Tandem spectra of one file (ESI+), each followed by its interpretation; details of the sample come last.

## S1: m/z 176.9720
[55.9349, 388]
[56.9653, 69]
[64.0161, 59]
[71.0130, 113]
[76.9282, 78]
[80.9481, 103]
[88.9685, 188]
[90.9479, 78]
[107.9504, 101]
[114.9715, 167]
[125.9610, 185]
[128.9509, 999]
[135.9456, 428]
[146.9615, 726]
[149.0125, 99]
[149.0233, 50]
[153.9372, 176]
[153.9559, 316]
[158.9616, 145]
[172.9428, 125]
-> Likely inorganic or metal-containing ion. Observed at 45 s.

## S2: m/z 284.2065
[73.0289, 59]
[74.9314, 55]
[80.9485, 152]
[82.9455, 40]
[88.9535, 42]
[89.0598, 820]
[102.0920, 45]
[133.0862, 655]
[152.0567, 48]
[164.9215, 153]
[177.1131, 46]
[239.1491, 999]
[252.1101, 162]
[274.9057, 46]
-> C12H30NO6+; most likely C12H26O6 as [M+NH4]+. No structure assigned. A better scan would help confirm this. Observed at 51 s.
Assigned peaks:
73.0289: C3H5O2+
89.0598: C4H9O2+
133.0862: C6H13O3+
239.1491: C10H23O6+ loss of C2H7N

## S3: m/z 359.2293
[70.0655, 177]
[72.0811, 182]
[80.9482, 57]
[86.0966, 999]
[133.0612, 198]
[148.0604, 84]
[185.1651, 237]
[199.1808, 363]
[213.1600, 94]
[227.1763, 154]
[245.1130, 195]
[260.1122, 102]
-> [M+H]+ of C16H30N4O5; a weak lead is Ile-Leu-Asn, CCC(C)C(N)C(=O)NC(CC(C)C)C(=O)NC(CC(N)=O)C(=O)O or something close to it. Observed at 51 s.
Chance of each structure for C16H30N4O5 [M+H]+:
Ile-Leu-Asn, CCC(C)C(N)C(=O)NC(CC(C)C)C(=O)NC(CC(N)=O)C(=O)O: 0.11
Leu-Leu-Asn, CC(C)CC(N)C(=O)NC(CC(C)C)C(=O)NC(CC(N)=O)C(=O)O: 0.06
Leu-Ile-Asn, CCC(C)C(NC(=O)C(N)CC(C)C)C(=O)NC(CC(N)=O)C(=O)O: 0.05
Ile-Ile-Asn, CCC(C)C(N)C(=O)NC(C(=O)NC(CC(N)=O)C(=O)O)C(C)CC: 0.05
something else: 0.73
Assigned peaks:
70.0655: C4H8N+
72.0811: C4H10N+
86.0966: C5H12N+
133.0612: C4H9N2O3+
148.0604: C5H10NO4+
185.1651: C10H21N2O+
199.1808: C11H23N2O+
213.1600: C11H21N2O2+
227.1763: C12H23N2O2+
245.1130: C10H17N2O5+
260.1122: C9H16N4O5+•

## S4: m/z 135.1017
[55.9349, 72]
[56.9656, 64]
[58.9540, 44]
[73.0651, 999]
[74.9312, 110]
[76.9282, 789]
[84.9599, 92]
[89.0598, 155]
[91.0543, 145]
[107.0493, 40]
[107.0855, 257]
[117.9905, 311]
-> Tentatively 2-(2-Ethoxyethoxy)ethanol, CCOCCOCCO (C6H14O3, [M+H]+). Much of the strong signal is not assigned to this ion. Observed at 47 s.

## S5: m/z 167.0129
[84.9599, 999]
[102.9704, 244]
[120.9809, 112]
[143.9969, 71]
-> Likely inorganic or metal-containing ion. Observed at 46 s.

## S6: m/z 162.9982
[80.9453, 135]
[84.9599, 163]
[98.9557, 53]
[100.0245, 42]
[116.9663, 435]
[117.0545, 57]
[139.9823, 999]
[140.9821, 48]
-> Likely inorganic or metal-containing ion. A better scan would help confirm this. Observed at 52 s.

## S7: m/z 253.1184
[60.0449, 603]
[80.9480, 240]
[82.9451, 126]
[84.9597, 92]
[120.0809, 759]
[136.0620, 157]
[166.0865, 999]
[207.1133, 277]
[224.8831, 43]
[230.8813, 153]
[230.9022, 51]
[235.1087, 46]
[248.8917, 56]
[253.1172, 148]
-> Likely Ser-phe, NC(CO)C(=O)NC(Cc1ccccc1)C(=O)O or a close isomer (C12H16N2O4, [M+H]+). Observed at 50 s.
Chance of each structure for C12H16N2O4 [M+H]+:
Ser-phe, NC(CO)C(=O)NC(Cc1ccccc1)C(=O)O: 0.90
something else: 0.10
Assigned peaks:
60.0449: C2H6NO+
120.0809: C8H10N+
166.0865: C9H12NO2+ loss of C3H5NO2
207.1133: C11H15N2O2+ loss of CH2O2
235.1087: C12H15N2O3+ loss of H2O
253.1172: precursor

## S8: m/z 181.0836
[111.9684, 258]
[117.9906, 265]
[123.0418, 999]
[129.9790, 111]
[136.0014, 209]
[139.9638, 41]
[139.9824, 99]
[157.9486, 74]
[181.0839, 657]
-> Tentative composition C8H14NaO3+. Observed at 52 s.
Chance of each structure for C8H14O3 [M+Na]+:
1-hydroxypropyl 2-methylbut-2-enoate, CC=C(C)C(=O)OC(O)CC: 0.30
1-hydroxypropyl 3-methylbut-2-enoate, CCC(O)OC(=O)C=C(C)C: 0.08
4-hydroxy-4-methylheptane-2,6-dione, CC(=O)CC(C)(O)CC(C)=O: 0.04
something else: 0.58
Assigned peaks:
123.0418: C5H8NaO2+ loss of C3H6O
181.0839: precursor

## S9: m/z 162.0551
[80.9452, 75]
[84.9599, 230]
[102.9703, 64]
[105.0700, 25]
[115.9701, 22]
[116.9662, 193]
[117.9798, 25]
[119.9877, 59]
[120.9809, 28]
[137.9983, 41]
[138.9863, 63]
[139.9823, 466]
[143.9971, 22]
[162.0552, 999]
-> Reads as magnesium adduct ion (MgC3H12N3OS+). Observed at 46 s.

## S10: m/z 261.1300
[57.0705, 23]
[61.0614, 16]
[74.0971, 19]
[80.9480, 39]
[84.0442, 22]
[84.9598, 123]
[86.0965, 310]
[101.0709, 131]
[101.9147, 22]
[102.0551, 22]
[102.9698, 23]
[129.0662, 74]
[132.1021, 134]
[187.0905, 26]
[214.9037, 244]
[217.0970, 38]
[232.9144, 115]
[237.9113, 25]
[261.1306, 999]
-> Fragments with one fitting formula: 84.0442 C4H6NO+, 57.0705 C4H9+. Formula: undetermined. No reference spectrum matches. Observed at 51 s.

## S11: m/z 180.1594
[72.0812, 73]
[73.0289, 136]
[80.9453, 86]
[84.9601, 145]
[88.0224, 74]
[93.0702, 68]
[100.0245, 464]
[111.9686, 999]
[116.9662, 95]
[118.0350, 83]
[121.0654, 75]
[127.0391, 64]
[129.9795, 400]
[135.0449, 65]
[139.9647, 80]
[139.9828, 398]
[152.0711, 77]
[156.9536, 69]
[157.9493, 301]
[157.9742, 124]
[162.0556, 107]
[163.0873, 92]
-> Likely inorganic or metal-containing ion. A better scan would help confirm this. Observed at 49 s.

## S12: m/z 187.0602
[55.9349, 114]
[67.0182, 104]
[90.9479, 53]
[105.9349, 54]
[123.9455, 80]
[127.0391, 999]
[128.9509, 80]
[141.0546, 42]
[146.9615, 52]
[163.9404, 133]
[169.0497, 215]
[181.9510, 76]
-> C8H11O5+; most likely C8H10O5 as [M+H]+. No structure assigned. Observed at 49 s.
Assigned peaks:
67.0182: C4H3O+
127.0391: C6H7O3+ loss of C2H4O2
141.0546: C7H9O3+ loss of CH2O2
169.0497: C8H9O4+ loss of H2O

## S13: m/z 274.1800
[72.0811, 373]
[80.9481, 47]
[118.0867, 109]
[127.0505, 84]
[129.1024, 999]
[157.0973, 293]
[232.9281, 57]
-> Fragments with one fitting formula: 118.0867 C5H12NO2+, 72.0811 C4H10N+. Formula: undetermined. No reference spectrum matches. Observed at 50 s.

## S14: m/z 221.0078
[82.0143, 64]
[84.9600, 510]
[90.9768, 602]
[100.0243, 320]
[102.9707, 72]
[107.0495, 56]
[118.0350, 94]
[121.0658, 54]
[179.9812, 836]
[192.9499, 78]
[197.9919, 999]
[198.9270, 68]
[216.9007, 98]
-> Formula: undetermined. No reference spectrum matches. Observed at 45 s.

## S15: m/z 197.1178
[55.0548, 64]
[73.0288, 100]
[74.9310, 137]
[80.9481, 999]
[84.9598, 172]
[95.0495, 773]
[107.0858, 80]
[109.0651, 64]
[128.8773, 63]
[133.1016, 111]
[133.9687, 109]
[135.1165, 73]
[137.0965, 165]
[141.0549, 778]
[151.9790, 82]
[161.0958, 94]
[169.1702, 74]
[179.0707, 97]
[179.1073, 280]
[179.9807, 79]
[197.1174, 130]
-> Ion formula C11H17O3+; adduct and structure open. Observed at 51 s.
Assigned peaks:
55.0548: C4H7+
73.0288: C3H5O2+
95.0495: C6H7O+
107.0858: C8H11+ loss of C3H6O3
109.0651: C7H9O+ loss of C4H8O2
133.1016: C10H13+ loss of CH2O2 + H2O
135.1165: C10H15+ loss of CH2O3
137.0965: C9H13O+ loss of C2H4O2
141.0549: C7H9O3+ loss of C4H8
161.0958: C11H13O+ loss of 2 H2O
179.1073: C11H15O2+ loss of H2O
197.1174: precursor

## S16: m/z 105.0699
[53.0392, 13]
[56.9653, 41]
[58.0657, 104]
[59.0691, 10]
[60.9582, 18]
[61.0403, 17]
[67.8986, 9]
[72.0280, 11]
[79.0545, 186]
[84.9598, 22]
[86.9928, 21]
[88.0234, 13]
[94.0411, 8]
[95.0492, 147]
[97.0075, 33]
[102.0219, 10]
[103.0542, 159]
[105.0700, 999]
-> Ion formula C8H9+; adduct and structure open. Possibly formed in the source. Observed at 54 s.

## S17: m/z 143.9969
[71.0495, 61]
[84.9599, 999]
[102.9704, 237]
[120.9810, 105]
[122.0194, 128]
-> Likely inorganic or metal-containing ion. Observed at 54 s.

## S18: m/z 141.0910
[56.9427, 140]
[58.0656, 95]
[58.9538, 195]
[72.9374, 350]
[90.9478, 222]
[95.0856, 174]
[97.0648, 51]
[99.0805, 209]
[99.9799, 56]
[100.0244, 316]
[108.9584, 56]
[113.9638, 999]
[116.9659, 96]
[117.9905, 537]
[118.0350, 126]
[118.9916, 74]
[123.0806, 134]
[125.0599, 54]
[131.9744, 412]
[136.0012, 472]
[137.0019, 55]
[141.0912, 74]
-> C8H13O2+; most likely C8H12O2 as [M+H]+. No structure assigned. Much of the strong signal is not assigned to this ion. Observed at 54 s.

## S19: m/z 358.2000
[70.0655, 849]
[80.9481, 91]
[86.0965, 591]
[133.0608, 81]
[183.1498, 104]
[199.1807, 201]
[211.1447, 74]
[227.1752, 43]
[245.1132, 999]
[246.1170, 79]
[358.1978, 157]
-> [M+H]+ of C16H27N3O6; a weak lead is Ile-Pro-Glu, CCC(C)C(N)C(=O)N1CCCC1C(=O)NC(CCC(=O)O)C(=O)O or something close to it. Observed at 53 s.
Chance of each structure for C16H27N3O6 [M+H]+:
Ile-Pro-Glu, CCC(C)C(N)C(=O)N1CCCC1C(=O)NC(CCC(=O)O)C(=O)O: 0.13
Leu-Pro-Glu, CC(C)CC(N)C(=O)N1CCCC1C(=O)NC(CCC(=O)O)C(=O)O: 0.10
something else: 0.77
Assigned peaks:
70.0655: C4H8N+
86.0965: C5H12N+
133.0608: C4H9N2O3+
183.1498: C10H19N2O+
199.1807: C11H23N2O+
211.1447: C11H19N2O2+
227.1752: C12H23N2O2+
245.1132: C10H17N2O5+
358.1978: precursor

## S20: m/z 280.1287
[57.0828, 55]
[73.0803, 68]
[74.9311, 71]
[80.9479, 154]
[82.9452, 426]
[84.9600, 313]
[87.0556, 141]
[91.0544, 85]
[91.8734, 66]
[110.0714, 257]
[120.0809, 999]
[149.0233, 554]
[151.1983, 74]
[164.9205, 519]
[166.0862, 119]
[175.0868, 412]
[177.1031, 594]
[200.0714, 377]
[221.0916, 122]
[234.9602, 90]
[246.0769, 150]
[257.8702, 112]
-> Likely asparaginyl-phenylalanine, NC(=O)CC(N)C(=O)NC(Cc1ccccc1)C(=O)O or a close isomer (C13H17N3O4, [M+H]+). Observed at 53 s.
Chance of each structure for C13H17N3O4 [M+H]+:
asparaginyl-phenylalanine, NC(=O)CC(N)C(=O)NC(Cc1ccccc1)C(=O)O: 0.38
Gly-Gly-Phe, NCC(=O)NCC(=O)NC(Cc1ccccc1)C(=O)O: 0.04
something else: 0.58
Assigned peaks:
87.0556: C3H7N2O+
91.0544: C7H7+
110.0714: C5H8N3+
120.0809: C8H10N+
149.0233: C8H5O3+
166.0862: C9H12NO2+
175.0868: C10H11N2O+
177.1031: C10H13N2O+
200.0714: C12H10NO2+ loss of CH8N2O2
221.0916: C11H13N2O3+ loss of C2H5NO

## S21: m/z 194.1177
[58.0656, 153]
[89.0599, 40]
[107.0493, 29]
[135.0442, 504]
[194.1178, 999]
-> C11H16NO2+; most likely C11H16NO2 as [M]+. No structure assigned. Observed at 49 s.
Chance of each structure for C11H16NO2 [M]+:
(4-carboxyphenyl)methyl-trimethylazanium, C[N+](C)(C)Cc1ccc(C(=O)O)cc1: 0.57
(3-carboxyphenyl)methyl-trimethylazanium, C[N+](C)(C)Cc1cccc(C(=O)O)c1: 0.06
something else: 0.37
Assigned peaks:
58.0656: C3H8N+
107.0493: C7H7O+ loss of C4H9NO
135.0442: C8H7O2+ loss of C3H9N
194.1178: precursor

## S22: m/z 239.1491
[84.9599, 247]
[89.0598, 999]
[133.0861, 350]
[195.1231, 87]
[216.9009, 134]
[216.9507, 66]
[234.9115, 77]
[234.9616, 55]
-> Likely pentaethylene glycol, OCCOCCOCCOCCOCCO or a close isomer (C10H22O6, [M+H]+). Observed at 52 s.
Chance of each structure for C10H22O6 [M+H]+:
pentaethylene glycol, OCCOCCOCCOCCOCCO: 0.44
something else: 0.56
Assigned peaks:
89.0598: C4H9O2+
133.0861: C6H13O3+
195.1231: C8H19O5+ loss of C2H4O

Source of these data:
Source given for the study: environmental samples
Acquired on: Q Exactive
Preparation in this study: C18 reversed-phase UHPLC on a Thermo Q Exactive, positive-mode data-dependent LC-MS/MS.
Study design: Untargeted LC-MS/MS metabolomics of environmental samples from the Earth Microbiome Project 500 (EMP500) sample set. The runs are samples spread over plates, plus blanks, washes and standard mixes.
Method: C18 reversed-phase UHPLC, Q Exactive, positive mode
Title: EMP 500 Metabolomics
Tags: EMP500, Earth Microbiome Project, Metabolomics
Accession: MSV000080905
